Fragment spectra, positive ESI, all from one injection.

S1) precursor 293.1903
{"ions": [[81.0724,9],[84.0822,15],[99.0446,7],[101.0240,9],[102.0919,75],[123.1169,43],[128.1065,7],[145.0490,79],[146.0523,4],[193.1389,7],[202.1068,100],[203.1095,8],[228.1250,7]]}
Fragments with one fitting formula: 123.1169 C9H15+, 102.0919 C5H12NO+. It comes off at 2.6 min.

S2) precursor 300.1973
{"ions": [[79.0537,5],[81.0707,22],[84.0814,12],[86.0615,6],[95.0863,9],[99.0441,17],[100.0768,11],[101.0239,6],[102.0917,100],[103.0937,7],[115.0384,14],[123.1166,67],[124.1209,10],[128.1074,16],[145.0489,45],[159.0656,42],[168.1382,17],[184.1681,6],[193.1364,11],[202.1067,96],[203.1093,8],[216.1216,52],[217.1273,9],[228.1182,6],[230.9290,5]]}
Likely magnesium adduct ion: MgC12H31NO4Na+. It comes off at 2.9 min.

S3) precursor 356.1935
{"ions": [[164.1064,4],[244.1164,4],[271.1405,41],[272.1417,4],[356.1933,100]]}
C18H27N3NaO3+; most likely C18H27N3O3 as [M+Na]+. No structure assigned. Another ion of the same compound would help confirm this. It comes off at 3.0 min.
Annotated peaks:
- 356.1933: C18H27N3NaO3+ (precursor)
- 271.1405: C14H20N2NaO2+ (C4H7NO lost)
- 164.1064: C10H14NO+ (C8H13N2NaO2 lost)

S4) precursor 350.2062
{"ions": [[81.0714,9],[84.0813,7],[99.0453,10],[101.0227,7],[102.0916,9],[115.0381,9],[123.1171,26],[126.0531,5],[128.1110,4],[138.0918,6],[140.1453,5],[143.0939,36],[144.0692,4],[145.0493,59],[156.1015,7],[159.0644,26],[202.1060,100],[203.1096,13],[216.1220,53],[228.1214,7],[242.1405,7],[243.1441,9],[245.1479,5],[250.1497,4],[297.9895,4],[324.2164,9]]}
Tentative composition C18H28N3O4+. This scan alone may not settle the call. It comes off at 3.2 min.
Annotated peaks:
- 245.1479: C11H21N2O4+ (C7H7N lost)
- 228.1214: C11H18NO4+ (C7H10N2 lost)
- 216.1220: C10H18NO4+ (C8H10N2 lost)
- 202.1060: C9H16NO4+ (C9H12N2 lost)
- 159.0644: C7H11O4+ (C11H17N3 lost)
- 156.1015: C8H14NO2+ (C10H14N2O2 lost)
- 145.0493: C6H9O4+
- 138.0918: C8H12NO+
- 123.1171: C9H15+
- 115.0381: C5H7O3+
- 102.0916: C5H12NO+
- 101.0227: C4H5O3+
- 84.0813: C5H10N+
Structure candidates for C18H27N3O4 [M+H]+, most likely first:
- 5% Leu-Ala-Phe, CC(C)CC(N)C(=O)NC(C)C(=O)NC(Cc1ccccc1)C(=O)O
- 5% Phe-Ala-Ile, CCC(C)C(NC(=O)C(C)NC(=O)C(N)Cc1ccccc1)C(=O)O
- 3% Phe-Ile-Ala, CCC(C)C(NC(=O)C(N)Cc1ccccc1)C(=O)NC(C)C(=O)O
- 3% Ala-Phe-Leu, CC(C)CC(NC(=O)C(Cc1ccccc1)NC(=O)C(C)N)C(=O)O
- 3% Phe-Leu-Ala, CC(C)CC(NC(=O)C(N)Cc1ccccc1)C(=O)NC(C)C(=O)O
- 81% other

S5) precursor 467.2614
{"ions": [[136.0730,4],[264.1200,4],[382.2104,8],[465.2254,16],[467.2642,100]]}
C24H36N4NaO4+; most likely C24H36N4O4 as [M+Na]+. No structure assigned. This scan alone may not settle the call. It comes off at 3.3 min.
Annotated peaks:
- 467.2642: C24H36N4NaO4+ (precursor)
- 264.1200: C12H19NNaO4+
- 136.0730: C6H11NNaO+
Structure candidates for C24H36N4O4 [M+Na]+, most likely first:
- 9% CC(C)NC(=O)N1CCC(CC(=O)O)C(CCN2CC3CC(C2)c2cccc(=O)n2C3)C1
- 4% CCCNC(=O)N(C)CC1Oc2ncc(C3=CCCC3)cc2C(=O)N(C(C)CO)CC1C
- 87% other

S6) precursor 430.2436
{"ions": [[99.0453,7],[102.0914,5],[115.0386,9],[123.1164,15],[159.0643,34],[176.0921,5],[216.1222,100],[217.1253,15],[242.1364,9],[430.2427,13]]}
Likely COC(=O)CCC(=O)OCCN1C(C)(C)CC(OC(=O)CCC(=O)OC)CC1(C)C (C21H35NO8, [M+H]+). Likely class: Carboxylic acids and derivatives. It comes off at 3.4 min.
Annotated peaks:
- 430.2427: C21H36NO8+ (precursor)
- 216.1222: C10H18NO4+
- 176.0921: C7H14NO4+
- 159.0643: C7H11O4+
- 123.1164: C9H15+
- 115.0386: C5H7O3+
- 102.0914: C5H12NO+
Structure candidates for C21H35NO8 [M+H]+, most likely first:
- 78% COC(=O)CCC(=O)OCCN1C(C)(C)CC(OC(=O)CCC(=O)OC)CC1(C)C
- 22% other

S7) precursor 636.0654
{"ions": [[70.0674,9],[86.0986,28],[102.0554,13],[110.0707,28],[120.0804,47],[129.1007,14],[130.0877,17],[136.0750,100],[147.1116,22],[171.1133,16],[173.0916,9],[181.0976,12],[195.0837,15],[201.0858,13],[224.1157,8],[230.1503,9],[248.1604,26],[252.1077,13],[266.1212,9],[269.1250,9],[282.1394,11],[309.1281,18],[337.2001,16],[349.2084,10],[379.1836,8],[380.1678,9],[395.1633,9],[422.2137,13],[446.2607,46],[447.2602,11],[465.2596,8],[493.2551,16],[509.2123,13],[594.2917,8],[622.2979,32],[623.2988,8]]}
Fragments with one fitting formula: 173.0916 C7H13N2O3+, 120.0804 C8H10N+, 110.0707 C5H8N3+, 102.0554 C4H8NO2+. Often a marker: 120.0804 (phenylalanine immonium), 110.0707 (histidine immonium); isomers are possible. It comes off at 4.0 min.

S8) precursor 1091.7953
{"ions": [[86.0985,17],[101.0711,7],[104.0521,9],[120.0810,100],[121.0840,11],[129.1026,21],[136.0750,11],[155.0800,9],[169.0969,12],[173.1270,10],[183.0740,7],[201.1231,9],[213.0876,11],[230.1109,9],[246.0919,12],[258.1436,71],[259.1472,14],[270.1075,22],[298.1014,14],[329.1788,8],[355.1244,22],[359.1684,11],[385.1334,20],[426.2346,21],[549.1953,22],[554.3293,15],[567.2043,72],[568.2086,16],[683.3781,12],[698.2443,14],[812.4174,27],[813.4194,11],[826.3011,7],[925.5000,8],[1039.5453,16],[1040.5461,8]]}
Fragments with one fitting formula: 129.1026 C6H13N2O+, 120.0810 C8H10N+, 101.0711 C4H9N2O+. Often a marker: 120.0810 (phenylalanine immonium); isomers are possible. It comes off at 5.0 min.

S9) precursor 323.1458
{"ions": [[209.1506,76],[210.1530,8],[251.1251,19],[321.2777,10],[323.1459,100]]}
Tentative composition C15H24NaO6+. This scan alone may not settle the call. It comes off at 5.4 min.
Annotated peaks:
- 323.1459: C15H24NaO6+ (precursor)
- 251.1251: C12H20NaO4+ (C3H4O2 lost)
- 209.1506: C11H22NaO2+ (C4H2O4 lost)

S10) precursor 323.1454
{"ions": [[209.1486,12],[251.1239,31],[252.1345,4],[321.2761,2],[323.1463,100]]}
C15H24NaO6+; most likely C15H24O6 as [M+Na]+. No structure assigned. It comes off at 5.5 min.
Annotated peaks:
- 323.1463: C15H24NaO6+ (precursor)
- 251.1239: C12H20NaO4+ (C3H4O2 lost)
Structure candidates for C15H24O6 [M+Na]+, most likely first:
- 14% 2-[2-(2-prop-2-enoyloxypropoxy)propoxy]propyl prop-2-enoate, C=CC(=O)OCC(C)OCC(C)OCC(C)OC(=O)C=C
- 4% C=CC(=O)OC(C)COCC(C)OCC(C)OC(=O)C=C
- 82% other

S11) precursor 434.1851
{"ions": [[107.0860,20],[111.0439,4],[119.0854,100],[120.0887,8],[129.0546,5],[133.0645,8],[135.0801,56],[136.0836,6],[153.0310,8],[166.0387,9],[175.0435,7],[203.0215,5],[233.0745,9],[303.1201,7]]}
Fragments with one fitting formula: 119.0854 C9H11+, 107.0860 C8H11+. It comes off at 5.7 min.

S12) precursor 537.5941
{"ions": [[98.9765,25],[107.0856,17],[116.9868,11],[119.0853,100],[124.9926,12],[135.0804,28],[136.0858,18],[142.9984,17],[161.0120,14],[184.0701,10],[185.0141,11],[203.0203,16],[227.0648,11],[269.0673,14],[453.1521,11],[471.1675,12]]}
Fragments with one fitting formula: 119.0853 C9H11+, 107.0856 C8H11+. It comes off at 5.9 min.

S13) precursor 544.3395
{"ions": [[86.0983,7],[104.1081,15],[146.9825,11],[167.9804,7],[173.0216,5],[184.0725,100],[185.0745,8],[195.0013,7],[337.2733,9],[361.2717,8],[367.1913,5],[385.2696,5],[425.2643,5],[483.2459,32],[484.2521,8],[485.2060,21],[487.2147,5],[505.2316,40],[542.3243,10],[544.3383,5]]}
Likely the lipid LPC 20:4 or its isomer PC O-20:4 (C28H50NO7P, [M+H]+). It comes off at 6.2 min.

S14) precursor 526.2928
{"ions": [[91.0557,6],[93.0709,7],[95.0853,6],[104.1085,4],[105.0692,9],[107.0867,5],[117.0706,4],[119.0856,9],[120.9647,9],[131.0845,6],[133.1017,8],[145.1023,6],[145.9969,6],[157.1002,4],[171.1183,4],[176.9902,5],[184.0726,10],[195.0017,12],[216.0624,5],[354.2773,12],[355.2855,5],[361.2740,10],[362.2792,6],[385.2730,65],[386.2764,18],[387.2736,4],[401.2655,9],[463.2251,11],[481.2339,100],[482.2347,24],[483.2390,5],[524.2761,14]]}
Tentative composition C27H45NO7P+. Likely class: Glycerophospholipids. It comes off at 6.2 min.
Annotated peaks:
- 481.2339: C25H38O7P+ (C2H7N lost)
- 463.2251: C25H36O6P+ (C2H9NO lost)
- 385.2730: C25H37O3+ (C2H8NO4P lost)
- 361.2740: C23H37O3+ (C4H8NO4P lost)
- 355.2855: C21H39O4+ (C6H6NO3P lost)
- 216.0624: C5H15NO6P+
- 157.1002: C12H13+
- 133.1017: C10H13+
- 131.0845: C10H11+
- 119.0856: C9H11+
- 117.0706: C9H9+
- 105.0692: C8H9+
- 95.0853: C7H11+

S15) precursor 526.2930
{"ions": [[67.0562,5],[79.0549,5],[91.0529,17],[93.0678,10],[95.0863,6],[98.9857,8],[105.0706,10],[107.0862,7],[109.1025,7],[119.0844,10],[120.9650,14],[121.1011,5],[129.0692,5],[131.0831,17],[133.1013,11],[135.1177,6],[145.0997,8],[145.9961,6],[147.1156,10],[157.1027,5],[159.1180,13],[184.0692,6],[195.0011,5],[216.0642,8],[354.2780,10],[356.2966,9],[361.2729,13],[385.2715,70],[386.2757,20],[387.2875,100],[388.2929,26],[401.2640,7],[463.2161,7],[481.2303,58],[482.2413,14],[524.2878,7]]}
Tentative composition C27H45NO7P+. It comes off at 6.3 min.

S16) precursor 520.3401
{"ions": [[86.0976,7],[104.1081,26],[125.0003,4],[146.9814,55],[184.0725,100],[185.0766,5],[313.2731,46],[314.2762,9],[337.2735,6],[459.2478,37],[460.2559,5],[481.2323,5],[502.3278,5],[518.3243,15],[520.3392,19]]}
A weak lead: LPC 18:2, C26H50NO7P, [M+H]+. It comes off at 6.3 min.
Annotated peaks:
- 520.3392: C26H51NO7P+ (precursor)
- 502.3278: C26H49NO6P+ (H2O lost)
- 337.2735: C21H37O3+ (C5H14NO4P lost)
- 313.2731: C19H37O3+
- 125.0003: C2H6O4P+

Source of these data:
Source: Mus musculus
Instrument: impact
Study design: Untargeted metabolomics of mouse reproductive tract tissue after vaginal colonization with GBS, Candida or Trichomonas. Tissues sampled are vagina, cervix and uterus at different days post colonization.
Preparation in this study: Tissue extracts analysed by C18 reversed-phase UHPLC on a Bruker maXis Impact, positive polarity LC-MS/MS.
This injection: method: C18 RP-UHPLC positive maXis Impact; material: cervix; treatment: Candida colonization
Repository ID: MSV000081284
